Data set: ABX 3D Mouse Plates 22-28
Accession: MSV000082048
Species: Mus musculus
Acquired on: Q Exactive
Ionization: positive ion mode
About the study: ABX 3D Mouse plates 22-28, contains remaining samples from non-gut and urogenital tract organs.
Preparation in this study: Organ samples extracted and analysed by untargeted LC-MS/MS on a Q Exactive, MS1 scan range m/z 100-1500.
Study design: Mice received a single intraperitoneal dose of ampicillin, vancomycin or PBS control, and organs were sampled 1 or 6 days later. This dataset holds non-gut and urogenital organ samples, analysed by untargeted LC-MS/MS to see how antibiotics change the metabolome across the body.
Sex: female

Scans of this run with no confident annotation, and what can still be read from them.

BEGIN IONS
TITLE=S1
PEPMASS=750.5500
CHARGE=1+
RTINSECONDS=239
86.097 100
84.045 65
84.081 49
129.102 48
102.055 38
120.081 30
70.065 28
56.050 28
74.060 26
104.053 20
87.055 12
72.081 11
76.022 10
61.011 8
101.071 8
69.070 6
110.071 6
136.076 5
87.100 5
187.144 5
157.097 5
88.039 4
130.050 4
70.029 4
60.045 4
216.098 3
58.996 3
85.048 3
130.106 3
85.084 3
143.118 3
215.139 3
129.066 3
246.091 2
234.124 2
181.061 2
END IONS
Fragments with one fitting formula: 136.076 C8H10NO+, 129.102 C6H13N2O+, 120.081 C8H10N+, 110.071 C5H8N3+, 102.055 C4H8NO2+, 101.071 C4H9N2O+, 87.055 C3H7N2O+, 86.097 C5H12N+, 84.081 C5H10N+, 84.045 C4H6NO+, 74.060 C3H8NO+, 72.081 C4H10N+, 70.065 C4H8N+, 69.070 C5H9+, 56.050 C3H6N+. Commonly read as 120.081 (phenylalanine immonium), 86.097 (leucine or isoleucine immonium), 84.081 (lysine or pipecolate immonium), though other structures fit. Formula: undetermined. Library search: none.

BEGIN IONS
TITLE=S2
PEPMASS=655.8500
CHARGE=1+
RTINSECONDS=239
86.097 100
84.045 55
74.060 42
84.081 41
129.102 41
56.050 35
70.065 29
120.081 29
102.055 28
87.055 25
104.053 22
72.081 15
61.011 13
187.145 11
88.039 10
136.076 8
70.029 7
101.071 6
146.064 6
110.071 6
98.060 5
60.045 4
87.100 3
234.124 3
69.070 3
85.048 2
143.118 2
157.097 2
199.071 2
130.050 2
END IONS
Fragments with one fitting formula: 136.076 C8H10NO+, 129.102 C6H13N2O+, 120.081 C8H10N+, 110.071 C5H8N3+, 102.055 C4H8NO2+, 101.071 C4H9N2O+, 98.060 C5H8NO+, 88.039 C3H6NO2+, 87.055 C3H7N2O+, 86.097 C5H12N+, 84.081 C5H10N+, 84.045 C4H6NO+, 74.060 C3H8NO+, 72.081 C4H10N+, 70.065 C4H8N+, 70.029 C3H4NO+, 56.050 C3H6N+. Commonly read as 120.081 (phenylalanine immonium), 86.097 (leucine or isoleucine immonium), 84.081 (lysine or pipecolate immonium), though other structures fit. Formula: undetermined. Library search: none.

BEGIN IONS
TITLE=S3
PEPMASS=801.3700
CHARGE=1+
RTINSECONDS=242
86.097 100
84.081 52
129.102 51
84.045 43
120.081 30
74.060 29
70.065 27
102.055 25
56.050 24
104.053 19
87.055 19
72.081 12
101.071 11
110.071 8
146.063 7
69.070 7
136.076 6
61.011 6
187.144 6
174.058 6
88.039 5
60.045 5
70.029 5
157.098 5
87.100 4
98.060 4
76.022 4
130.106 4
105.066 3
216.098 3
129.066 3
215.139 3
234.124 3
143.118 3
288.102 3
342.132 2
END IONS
Fragments with one fitting formula: 157.098 C7H13N2O2+, 136.076 C8H10NO+, 129.102 C6H13N2O+, 120.081 C8H10N+, 110.071 C5H8N3+, 102.055 C4H8NO2+, 101.071 C4H9N2O+, 88.039 C3H6NO2+, 87.055 C3H7N2O+, 86.097 C5H12N+, 84.081 C5H10N+, 84.045 C4H6NO+, 74.060 C3H8NO+, 72.081 C4H10N+, 70.065 C4H8N+, 70.029 C3H4NO+, 69.070 C5H9+, 60.045 C2H6NO+, 56.050 C3H6N+. Commonly read as 120.081 (phenylalanine immonium), 86.097 (leucine or isoleucine immonium), 84.081 (lysine or pipecolate immonium), though other structures fit. Formula: undetermined. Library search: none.

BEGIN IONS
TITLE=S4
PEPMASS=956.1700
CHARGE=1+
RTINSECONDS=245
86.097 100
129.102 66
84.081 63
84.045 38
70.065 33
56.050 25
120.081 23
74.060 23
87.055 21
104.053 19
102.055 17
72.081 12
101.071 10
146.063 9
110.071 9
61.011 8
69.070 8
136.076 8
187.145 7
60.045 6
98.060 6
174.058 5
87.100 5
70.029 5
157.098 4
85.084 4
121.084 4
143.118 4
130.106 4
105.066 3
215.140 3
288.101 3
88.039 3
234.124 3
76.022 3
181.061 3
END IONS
Fragments with one fitting formula: 129.102 C6H13N2O+, 120.081 C8H10N+, 110.071 C5H8N3+, 102.055 C4H8NO2+, 101.071 C4H9N2O+, 98.060 C5H8NO+, 87.055 C3H7N2O+, 86.097 C5H12N+, 84.081 C5H10N+, 84.045 C4H6NO+, 74.060 C3H8NO+, 72.081 C4H10N+, 70.065 C4H8N+, 69.070 C5H9+, 60.045 C2H6NO+, 56.050 C3H6N+. Commonly read as 120.081 (phenylalanine immonium), 86.097 (leucine or isoleucine immonium), 84.081 (lysine or pipecolate immonium), though other structures fit. Formula: undetermined. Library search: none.

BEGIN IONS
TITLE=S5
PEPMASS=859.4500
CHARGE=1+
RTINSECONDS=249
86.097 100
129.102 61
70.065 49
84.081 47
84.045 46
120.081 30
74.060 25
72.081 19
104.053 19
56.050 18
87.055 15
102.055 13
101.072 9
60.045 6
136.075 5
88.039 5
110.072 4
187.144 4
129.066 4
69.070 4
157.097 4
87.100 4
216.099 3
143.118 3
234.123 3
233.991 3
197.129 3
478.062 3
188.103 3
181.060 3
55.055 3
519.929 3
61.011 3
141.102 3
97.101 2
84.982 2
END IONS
Fragments with one fitting formula: 129.102 C6H13N2O+, 120.081 C8H10N+, 102.055 C4H8NO2+, 101.072 C4H9N2O+, 88.039 C3H6NO2+, 87.055 C3H7N2O+, 86.097 C5H12N+, 84.081 C5H10N+, 84.045 C4H6NO+, 74.060 C3H8NO+, 72.081 C4H10N+, 70.065 C4H8N+, 60.045 C2H6NO+, 56.050 C3H6N+. Commonly read as 120.081 (phenylalanine immonium), 86.097 (leucine or isoleucine immonium), 84.081 (lysine or pipecolate immonium), though other structures fit. Formula: undetermined. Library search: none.

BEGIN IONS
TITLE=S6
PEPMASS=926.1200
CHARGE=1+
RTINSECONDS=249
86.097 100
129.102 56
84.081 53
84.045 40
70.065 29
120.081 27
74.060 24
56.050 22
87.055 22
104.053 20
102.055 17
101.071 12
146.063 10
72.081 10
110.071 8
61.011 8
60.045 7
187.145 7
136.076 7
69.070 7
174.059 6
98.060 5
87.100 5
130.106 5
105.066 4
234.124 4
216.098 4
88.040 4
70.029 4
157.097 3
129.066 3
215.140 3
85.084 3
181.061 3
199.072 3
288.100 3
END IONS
Fragments with one fitting formula: 129.102 C6H13N2O+, 120.081 C8H10N+, 110.071 C5H8N3+, 102.055 C4H8NO2+, 101.071 C4H9N2O+, 87.055 C3H7N2O+, 86.097 C5H12N+, 84.081 C5H10N+, 84.045 C4H6NO+, 74.060 C3H8NO+, 72.081 C4H10N+, 70.065 C4H8N+, 69.070 C5H9+, 60.045 C2H6NO+, 56.050 C3H6N+. Commonly read as 120.081 (phenylalanine immonium), 86.097 (leucine or isoleucine immonium), 84.081 (lysine or pipecolate immonium), though other structures fit. Formula: undetermined. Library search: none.

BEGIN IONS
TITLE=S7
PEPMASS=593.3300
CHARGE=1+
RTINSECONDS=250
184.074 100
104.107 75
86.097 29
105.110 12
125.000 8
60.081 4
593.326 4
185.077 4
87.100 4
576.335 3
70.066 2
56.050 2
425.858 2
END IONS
Fragments with one fitting formula: 104.107 C5H14NO+, 86.097 C5H12N+. Commonly read as 104.107 (choline), though other structures fit. Formula: undetermined. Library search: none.

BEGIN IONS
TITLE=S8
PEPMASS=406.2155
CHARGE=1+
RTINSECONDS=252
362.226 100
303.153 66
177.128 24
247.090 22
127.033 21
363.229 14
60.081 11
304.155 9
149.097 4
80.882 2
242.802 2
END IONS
Neutral losses: CO2 to 362.226. Tentative formulas, best first: C21H32N3O3S+ (score 0.56, explains 79%). If right, neutral C21H31N3O3S, [M+H]+. Assuming C21H32N3O3S+: fragment formulas: 362.226 C20H32N3OS+, 303.153 C17H23N2OS+, 247.090 C13H15N2OS+, 177.128 C12H17O+, 127.033 C5H7N2S+, 60.081 C3H10N+. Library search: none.

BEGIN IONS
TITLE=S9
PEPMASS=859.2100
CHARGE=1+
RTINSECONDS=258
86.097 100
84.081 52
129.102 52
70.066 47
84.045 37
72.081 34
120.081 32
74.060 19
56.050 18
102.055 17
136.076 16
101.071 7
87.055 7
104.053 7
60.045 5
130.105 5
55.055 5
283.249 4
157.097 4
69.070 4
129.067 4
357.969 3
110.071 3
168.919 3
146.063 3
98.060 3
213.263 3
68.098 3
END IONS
Fragments with one fitting formula: 129.102 C6H13N2O+, 120.081 C8H10N+, 102.055 C4H8NO2+, 101.071 C4H9N2O+, 87.055 C3H7N2O+, 86.097 C5H12N+, 84.081 C5H10N+, 84.045 C4H6NO+, 74.060 C3H8NO+, 72.081 C4H10N+, 70.066 C4H8N+, 60.045 C2H6NO+, 56.050 C3H6N+, 55.055 C4H7+. Commonly read as 120.081 (phenylalanine immonium), 86.097 (leucine or isoleucine immonium), 84.081 (lysine or pipecolate immonium), though other structures fit. Formula: undetermined. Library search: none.

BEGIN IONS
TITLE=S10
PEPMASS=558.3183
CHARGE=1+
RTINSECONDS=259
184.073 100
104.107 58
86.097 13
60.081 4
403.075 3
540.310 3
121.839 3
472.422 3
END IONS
Tentatively the lipid LPC 20:5;O (C28H48NO8P, [M+H]+).
Peak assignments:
86.097 C5H12N+
104.107 C5H14NO+
184.073 C5H15NO4P+

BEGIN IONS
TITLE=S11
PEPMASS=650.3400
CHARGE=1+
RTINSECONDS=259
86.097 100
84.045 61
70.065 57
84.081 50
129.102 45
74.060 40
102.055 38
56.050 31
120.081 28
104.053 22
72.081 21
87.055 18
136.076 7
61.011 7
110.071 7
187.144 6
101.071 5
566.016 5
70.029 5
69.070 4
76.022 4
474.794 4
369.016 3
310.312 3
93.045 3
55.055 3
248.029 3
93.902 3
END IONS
Fragments with one fitting formula: 136.076 C8H10NO+, 120.081 C8H10N+, 110.071 C5H8N3+, 102.055 C4H8NO2+, 101.071 C4H9N2O+, 87.055 C3H7N2O+, 86.097 C5H12N+, 84.081 C5H10N+, 84.045 C4H6NO+, 74.060 C3H8NO+, 72.081 C4H10N+, 70.065 C4H8N+, 56.050 C3H6N+. Commonly read as 120.081 (phenylalanine immonium), 86.097 (leucine or isoleucine immonium), 84.081 (lysine or pipecolate immonium), though other structures fit. Formula: undetermined. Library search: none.

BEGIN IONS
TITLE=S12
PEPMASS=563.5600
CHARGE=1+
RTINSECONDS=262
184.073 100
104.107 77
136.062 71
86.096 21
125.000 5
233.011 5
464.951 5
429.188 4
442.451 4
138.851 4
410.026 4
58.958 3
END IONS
Fragments with one fitting formula: 136.062 C5H6N5+, 104.107 C5H14NO+, 86.096 C5H12N+. Commonly read as 136.062 (protonated adenine), 104.107 (choline), though other structures fit. Formula: undetermined. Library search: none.

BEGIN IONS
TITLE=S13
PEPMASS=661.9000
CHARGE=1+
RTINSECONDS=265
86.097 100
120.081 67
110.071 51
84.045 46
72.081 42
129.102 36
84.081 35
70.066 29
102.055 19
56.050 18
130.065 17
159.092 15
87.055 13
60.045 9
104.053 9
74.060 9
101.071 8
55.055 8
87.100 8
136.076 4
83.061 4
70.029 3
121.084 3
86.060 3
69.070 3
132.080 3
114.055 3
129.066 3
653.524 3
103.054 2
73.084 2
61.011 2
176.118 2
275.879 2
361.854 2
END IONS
Fragments with one fitting formula: 159.092 C10H11N2+, 130.065 C9H8N+, 129.102 C6H13N2O+, 120.081 C8H10N+, 110.071 C5H8N3+, 102.055 C4H8NO2+, 101.071 C4H9N2O+, 87.055 C3H7N2O+, 86.097 C5H12N+, 84.081 C5H10N+, 84.045 C4H6NO+, 74.060 C3H8NO+, 72.081 C4H10N+, 70.066 C4H8N+, 60.045 C2H6NO+, 56.050 C3H6N+, 55.055 C4H7+. Commonly read as 130.065 (indole methylene), 120.081 (phenylalanine immonium), 110.071 (histidine immonium), though other structures fit. Formula: undetermined. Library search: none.

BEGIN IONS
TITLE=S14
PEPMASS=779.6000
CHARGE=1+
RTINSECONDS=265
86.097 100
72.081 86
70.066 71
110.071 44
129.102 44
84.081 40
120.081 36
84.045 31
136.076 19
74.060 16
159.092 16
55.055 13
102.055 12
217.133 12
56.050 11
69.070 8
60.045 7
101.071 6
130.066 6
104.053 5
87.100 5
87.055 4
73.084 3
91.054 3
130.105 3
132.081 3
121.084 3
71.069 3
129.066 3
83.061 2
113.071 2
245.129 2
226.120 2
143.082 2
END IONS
Fragments with one fitting formula: 159.092 C10H11N2+, 136.076 C8H10NO+, 130.066 C9H8N+, 129.102 C6H13N2O+, 120.081 C8H10N+, 110.071 C5H8N3+, 102.055 C4H8NO2+, 101.071 C4H9N2O+, 86.097 C5H12N+, 84.081 C5H10N+, 84.045 C4H6NO+, 74.060 C3H8NO+, 72.081 C4H10N+, 70.066 C4H8N+, 69.070 C5H9+, 60.045 C2H6NO+, 56.050 C3H6N+, 55.055 C4H7+. Commonly read as 159.092 (tryptophan immonium), 136.076 (tyrosine immonium), 120.081 (phenylalanine immonium), though other structures fit. Formula: undetermined. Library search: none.

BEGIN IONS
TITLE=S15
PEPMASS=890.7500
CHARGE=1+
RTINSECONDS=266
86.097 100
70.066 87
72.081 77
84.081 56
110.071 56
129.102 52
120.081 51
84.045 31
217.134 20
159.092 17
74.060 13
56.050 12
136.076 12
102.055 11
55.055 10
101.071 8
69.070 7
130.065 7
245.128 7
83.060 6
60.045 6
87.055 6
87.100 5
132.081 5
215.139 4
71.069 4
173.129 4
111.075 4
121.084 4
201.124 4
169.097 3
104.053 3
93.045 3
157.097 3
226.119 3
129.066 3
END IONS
Fragments with one fitting formula: 159.092 C10H11N2+, 136.076 C8H10NO+, 130.065 C9H8N+, 129.102 C6H13N2O+, 120.081 C8H10N+, 110.071 C5H8N3+, 102.055 C4H8NO2+, 101.071 C4H9N2O+, 87.055 C3H7N2O+, 86.097 C5H12N+, 84.081 C5H10N+, 84.045 C4H6NO+, 83.060 C4H7N2+, 74.060 C3H8NO+, 72.081 C4H10N+, 70.066 C4H8N+, 69.070 C5H9+, 60.045 C2H6NO+, 56.050 C3H6N+, 55.055 C4H7+. Commonly read as 159.092 (tryptophan immonium), 120.081 (phenylalanine immonium), 110.071 (histidine immonium), though other structures fit. Formula: undetermined. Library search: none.

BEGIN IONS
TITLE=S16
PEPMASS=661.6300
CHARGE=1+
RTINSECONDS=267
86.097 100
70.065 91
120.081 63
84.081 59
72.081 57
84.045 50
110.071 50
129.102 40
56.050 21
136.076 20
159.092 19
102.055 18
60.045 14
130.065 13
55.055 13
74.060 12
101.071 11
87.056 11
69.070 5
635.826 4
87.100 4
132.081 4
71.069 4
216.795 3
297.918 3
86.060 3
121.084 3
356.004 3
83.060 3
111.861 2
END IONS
Fragments with one fitting formula: 159.092 C10H11N2+, 136.076 C8H10NO+, 130.065 C9H8N+, 129.102 C6H13N2O+, 120.081 C8H10N+, 110.071 C5H8N3+, 102.055 C4H8NO2+, 101.071 C4H9N2O+, 87.056 C3H7N2O+, 86.097 C5H12N+, 84.081 C5H10N+, 84.045 C4H6NO+, 74.060 C3H8NO+, 72.081 C4H10N+, 70.065 C4H8N+, 60.045 C2H6NO+, 56.050 C3H6N+, 55.055 C4H7+. Commonly read as 159.092 (tryptophan immonium), 136.076 (tyrosine immonium), 120.081 (phenylalanine immonium), though other structures fit. Formula: undetermined. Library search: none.
